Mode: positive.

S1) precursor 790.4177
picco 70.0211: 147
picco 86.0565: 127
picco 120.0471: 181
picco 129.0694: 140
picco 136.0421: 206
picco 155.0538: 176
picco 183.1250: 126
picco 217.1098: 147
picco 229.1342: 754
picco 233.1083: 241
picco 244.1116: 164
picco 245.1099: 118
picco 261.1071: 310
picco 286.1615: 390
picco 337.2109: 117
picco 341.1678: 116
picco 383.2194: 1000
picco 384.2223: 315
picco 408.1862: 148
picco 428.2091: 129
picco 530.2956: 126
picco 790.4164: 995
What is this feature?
Low-mass fragments fit 129.0694 C10H9+. No formula scored well. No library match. tR 3.3 min.

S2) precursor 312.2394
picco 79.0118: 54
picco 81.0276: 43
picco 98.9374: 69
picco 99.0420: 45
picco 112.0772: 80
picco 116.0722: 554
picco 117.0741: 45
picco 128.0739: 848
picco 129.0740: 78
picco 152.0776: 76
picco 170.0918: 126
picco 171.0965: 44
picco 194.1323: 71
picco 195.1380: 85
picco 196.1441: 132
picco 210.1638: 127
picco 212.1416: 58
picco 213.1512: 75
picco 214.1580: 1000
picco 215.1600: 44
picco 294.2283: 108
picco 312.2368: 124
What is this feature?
Losses from the precursor: H2O to 294.2283. Low-mass fragments fit 170.0918 C7H12N3O2+. No formula scored well. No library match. tR 5.0 min.

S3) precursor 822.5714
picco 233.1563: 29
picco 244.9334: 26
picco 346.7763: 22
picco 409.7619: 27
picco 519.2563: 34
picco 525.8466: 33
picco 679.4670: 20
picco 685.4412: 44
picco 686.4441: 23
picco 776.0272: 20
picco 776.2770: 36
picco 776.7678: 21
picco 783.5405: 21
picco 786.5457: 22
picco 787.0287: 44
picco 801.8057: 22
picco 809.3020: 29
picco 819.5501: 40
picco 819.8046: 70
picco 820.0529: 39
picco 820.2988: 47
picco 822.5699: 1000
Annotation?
Losses from the precursor: 2 H2O to 786.5457. No formula scored well. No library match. tR 6.9 min.

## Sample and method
Species: Paenibacillus
Instrument: impact HD
Preparation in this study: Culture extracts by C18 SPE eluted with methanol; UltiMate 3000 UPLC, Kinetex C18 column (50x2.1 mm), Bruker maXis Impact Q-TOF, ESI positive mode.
Run details: time: 96 h; material: bacterial culture extract; medium: BHI; treatment: no additive
Study: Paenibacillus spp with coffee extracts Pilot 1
Keywords: Paenibacillus, Coffee
